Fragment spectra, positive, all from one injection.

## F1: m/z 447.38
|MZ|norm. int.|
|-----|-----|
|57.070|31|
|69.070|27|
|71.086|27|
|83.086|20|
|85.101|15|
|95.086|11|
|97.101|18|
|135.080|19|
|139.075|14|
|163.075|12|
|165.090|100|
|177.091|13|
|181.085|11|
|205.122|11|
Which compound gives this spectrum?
Small ions: 97.101 C7H13+, 95.086 C7H11+, 85.101 C6H13+, 83.086 C6H11+, 71.086 C5H11+, 69.070 C5H9+, 57.070 C4H9+. Eluted at 579 s.

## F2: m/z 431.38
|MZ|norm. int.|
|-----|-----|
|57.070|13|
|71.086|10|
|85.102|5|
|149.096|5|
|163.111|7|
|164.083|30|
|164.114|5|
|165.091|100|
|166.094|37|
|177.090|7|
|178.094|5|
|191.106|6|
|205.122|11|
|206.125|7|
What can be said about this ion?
Small ions: 71.086 C5H11+, 57.070 C4H9+. Eluted at 579 s.

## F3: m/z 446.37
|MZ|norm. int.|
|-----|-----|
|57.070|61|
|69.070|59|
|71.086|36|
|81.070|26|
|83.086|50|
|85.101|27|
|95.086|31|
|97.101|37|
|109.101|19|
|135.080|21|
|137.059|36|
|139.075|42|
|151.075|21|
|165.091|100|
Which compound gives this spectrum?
Tentative composition C29H49O3+. The selected precursor is its M+1 isotope peak. Estimated probability 0.81. Eluted at 579 s.

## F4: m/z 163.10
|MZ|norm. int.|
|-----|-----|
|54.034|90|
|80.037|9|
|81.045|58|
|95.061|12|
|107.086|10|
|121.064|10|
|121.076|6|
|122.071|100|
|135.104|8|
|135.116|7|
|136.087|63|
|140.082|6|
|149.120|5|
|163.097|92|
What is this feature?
Small ions: 107.086 C8H11+, 81.045 C4H5N2+, 54.034 C3H4N+. Eluted at 579 s.

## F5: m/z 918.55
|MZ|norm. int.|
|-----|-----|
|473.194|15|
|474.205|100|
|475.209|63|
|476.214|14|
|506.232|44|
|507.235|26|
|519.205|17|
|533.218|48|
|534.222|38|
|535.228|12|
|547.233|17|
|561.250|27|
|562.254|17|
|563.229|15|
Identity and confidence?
Tentative composition C55H73N4O8+. The selected precursor is its M+1 isotope peak. Estimated probability 0.65. Eluted at 580 s.

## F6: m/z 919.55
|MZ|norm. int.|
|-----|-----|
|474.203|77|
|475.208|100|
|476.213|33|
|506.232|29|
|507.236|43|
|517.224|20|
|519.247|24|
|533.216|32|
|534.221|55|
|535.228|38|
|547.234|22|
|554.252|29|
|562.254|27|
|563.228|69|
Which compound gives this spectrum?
Tentative composition C55H73N4O8+. The selected precursor is its M+2 isotope peak. Estimated probability 0.73. Eluted at 580 s.

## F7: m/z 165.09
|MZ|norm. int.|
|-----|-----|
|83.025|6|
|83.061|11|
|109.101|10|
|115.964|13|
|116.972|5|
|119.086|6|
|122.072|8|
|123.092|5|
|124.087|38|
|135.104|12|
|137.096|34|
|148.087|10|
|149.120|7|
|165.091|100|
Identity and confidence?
Small ions: 148.087 C8H10N3+, 137.096 C9H13O+, 124.087 C6H10N3+, 123.092 C7H11N2+, 119.086 C9H11+, 109.101 C8H13+. Eluted at 581 s.

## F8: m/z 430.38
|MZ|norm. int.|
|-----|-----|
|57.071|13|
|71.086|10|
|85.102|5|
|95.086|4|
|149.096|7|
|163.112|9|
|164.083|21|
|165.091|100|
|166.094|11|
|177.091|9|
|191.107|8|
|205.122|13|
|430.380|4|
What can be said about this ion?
Small ions: 163.112 C11H15O+, 149.096 C10H13O+, 85.102 C6H13+, 71.086 C5H11+, 57.071 C4H9+. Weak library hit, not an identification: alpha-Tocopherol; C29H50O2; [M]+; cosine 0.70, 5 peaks. Eluted at 581 s.

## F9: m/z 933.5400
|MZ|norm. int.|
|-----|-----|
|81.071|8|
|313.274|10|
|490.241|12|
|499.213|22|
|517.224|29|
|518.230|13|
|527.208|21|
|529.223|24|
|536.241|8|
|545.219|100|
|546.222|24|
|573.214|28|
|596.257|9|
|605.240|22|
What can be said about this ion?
Small ions: 81.071 C6H9+. Eluted at 581 s.

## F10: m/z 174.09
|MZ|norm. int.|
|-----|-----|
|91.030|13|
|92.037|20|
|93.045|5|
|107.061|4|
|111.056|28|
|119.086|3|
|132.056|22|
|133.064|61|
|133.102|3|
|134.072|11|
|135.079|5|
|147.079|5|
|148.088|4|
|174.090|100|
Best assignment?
Small ions: 132.056 C7H6N3+, 119.086 C9H11+, 107.061 C6H7N2+. Eluted at 582 s.

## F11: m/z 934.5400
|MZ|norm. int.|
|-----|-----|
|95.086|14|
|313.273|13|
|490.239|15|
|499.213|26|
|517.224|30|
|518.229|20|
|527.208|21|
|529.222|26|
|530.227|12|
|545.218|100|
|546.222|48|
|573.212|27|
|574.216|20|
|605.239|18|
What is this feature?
Small ions: 95.086 C7H11+. Eluted at 582 s.

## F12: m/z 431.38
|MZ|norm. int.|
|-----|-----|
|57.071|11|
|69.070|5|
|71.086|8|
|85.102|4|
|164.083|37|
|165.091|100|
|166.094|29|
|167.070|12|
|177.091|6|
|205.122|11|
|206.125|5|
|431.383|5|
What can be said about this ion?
Small ions: 71.086 C5H11+, 69.070 C5H9+, 57.071 C4H9+. Eluted at 583 s.

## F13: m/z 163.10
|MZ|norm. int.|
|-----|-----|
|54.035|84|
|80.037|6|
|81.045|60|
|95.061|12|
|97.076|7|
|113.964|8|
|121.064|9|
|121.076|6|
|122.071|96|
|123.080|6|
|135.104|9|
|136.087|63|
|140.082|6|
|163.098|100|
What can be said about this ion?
Small ions: 123.080 C8H11O+, 95.061 C5H7N2+, 81.045 C4H5N2+, 54.035 C3H4N+. Eluted at 583 s.

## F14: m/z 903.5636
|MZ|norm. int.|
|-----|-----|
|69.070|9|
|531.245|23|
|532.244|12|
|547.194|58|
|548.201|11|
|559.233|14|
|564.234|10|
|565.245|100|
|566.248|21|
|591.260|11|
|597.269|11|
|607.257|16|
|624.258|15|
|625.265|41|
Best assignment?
Small ions: 69.070 C5H9+. Eluted at 583 s.

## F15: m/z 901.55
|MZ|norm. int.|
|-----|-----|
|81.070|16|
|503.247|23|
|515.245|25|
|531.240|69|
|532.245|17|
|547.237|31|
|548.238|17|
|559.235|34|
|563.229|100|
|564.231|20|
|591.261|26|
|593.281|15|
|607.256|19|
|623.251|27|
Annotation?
Small ions: 81.070 C6H9+. Eluted at 583 s.

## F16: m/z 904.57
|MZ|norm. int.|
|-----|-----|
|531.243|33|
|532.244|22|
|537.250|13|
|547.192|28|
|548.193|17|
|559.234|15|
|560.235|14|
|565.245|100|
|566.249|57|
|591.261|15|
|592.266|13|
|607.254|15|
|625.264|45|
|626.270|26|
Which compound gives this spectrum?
Tentative composition C55H75N4O7+. The selected precursor is its M+1 isotope peak. Estimated probability 0.74. Eluted at 583 s.

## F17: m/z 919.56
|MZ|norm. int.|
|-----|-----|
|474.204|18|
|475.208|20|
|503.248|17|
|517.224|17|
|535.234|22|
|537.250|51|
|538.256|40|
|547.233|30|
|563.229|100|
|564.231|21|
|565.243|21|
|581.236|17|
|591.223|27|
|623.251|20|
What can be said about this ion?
Unassigned. Eluted at 584 s.

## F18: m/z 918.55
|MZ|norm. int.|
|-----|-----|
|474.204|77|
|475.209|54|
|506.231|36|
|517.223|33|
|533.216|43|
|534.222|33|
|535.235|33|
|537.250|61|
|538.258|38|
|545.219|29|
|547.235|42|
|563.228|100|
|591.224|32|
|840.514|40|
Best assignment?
Likely formula C55H72N4O8 ([M+H]+, ion C55H73N4O8+). The selected precursor is its M+1 isotope peak. Estimated probability 0.78. Eluted at 584 s.

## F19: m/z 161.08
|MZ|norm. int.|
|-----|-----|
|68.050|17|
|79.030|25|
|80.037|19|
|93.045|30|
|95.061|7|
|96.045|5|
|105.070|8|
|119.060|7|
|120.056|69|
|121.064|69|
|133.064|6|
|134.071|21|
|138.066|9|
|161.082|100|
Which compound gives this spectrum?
Small ions: 96.045 C5H6NO+, 95.061 C5H7N2+, 93.045 C5H5N2+, 79.030 C4H3N2+, 68.050 C4H6N+. Eluted at 584 s.

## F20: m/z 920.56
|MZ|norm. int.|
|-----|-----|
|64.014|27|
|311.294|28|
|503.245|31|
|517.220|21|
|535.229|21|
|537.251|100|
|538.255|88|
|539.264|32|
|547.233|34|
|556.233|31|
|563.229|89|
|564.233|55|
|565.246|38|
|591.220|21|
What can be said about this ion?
Unassigned. Eluted at 584 s.

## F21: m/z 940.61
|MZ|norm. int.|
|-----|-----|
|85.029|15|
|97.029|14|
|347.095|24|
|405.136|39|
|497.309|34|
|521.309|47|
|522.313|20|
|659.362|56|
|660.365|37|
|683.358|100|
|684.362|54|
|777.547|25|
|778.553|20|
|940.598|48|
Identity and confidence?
Small ions: 97.029 C5H5O2+, 85.029 C4H5O2+. Eluted at 585 s.

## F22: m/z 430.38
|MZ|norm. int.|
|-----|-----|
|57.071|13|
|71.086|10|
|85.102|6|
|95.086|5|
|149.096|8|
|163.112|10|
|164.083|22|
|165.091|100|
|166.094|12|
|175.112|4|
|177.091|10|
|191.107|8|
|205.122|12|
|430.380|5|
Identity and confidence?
Small ions: 163.112 C11H15O+, 149.096 C10H13O+, 85.102 C6H13+, 71.086 C5H11+, 57.071 C4H9+. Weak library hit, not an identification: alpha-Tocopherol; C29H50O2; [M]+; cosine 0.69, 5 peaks. Eluted at 585 s.

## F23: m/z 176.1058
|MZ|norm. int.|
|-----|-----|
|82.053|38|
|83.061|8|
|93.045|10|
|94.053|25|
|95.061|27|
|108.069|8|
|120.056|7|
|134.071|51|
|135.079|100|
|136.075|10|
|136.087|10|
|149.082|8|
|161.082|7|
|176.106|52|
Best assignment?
Small ions: 149.082 C7H9N4+, 136.087 C7H10N3+, 134.071 C7H8N3+, 120.056 C6H6N3+. Eluted at 585 s.

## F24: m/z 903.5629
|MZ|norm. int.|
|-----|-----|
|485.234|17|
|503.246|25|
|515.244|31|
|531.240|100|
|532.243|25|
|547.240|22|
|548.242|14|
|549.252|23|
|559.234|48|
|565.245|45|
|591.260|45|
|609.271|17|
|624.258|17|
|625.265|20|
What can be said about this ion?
Not annotated. Eluted at 586 s.

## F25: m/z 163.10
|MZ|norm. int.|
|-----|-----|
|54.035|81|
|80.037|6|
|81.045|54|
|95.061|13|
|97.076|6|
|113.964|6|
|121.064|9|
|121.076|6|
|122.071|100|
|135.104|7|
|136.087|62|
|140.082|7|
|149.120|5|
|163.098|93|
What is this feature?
Small ions: 95.061 C5H7N2+, 81.045 C4H5N2+, 54.035 C3H4N+. Eluted at 586 s.

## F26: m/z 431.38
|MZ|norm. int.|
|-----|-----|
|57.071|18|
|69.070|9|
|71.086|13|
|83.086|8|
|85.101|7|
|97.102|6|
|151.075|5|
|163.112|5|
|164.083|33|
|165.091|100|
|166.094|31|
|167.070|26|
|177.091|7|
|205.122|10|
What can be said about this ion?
Small ions: 163.112 C11H15O+, 97.102 C7H13+, 85.101 C6H13+, 83.086 C6H11+, 71.086 C5H11+, 69.070 C5H9+, 57.071 C4H9+. Eluted at 587 s.

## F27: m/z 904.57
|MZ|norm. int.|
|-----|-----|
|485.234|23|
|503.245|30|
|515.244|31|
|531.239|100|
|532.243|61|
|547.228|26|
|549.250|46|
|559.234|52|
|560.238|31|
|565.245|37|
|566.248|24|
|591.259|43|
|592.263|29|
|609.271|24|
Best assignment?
Tentative composition C55H75N4O7+. The selected precursor is its M+1 isotope peak. Estimated probability 0.71. Eluted at 587 s.

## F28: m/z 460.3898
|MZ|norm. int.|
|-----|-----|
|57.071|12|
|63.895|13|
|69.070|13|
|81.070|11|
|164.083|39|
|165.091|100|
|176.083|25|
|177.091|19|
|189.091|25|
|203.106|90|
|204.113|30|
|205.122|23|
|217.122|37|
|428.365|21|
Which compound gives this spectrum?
Small ions: 81.070 C6H9+, 69.070 C5H9+, 57.071 C4H9+. Eluted at 587 s.

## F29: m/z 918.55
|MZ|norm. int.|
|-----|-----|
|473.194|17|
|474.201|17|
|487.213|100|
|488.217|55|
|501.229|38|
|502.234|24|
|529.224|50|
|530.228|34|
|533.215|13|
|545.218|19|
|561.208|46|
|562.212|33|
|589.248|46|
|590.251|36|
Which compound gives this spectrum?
Likely formula C55H72N4O8 ([M+H]+, ion C55H73N4O8+). The selected precursor is its M+1 isotope peak. Estimated probability 0.75. Eluted at 587 s.

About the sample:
Sample origin: Euphorbiaceae
Instrument: Q-Exactive Plus
Preparation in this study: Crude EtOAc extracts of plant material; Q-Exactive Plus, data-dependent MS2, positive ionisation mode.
Setting: New Caledonia
Method: Q-Exactive Plus, ddMS2, positive mode
Extract: ethyl acetate
Material: plant crude extract
Project: New Caledonian Euphorbiaceae part1
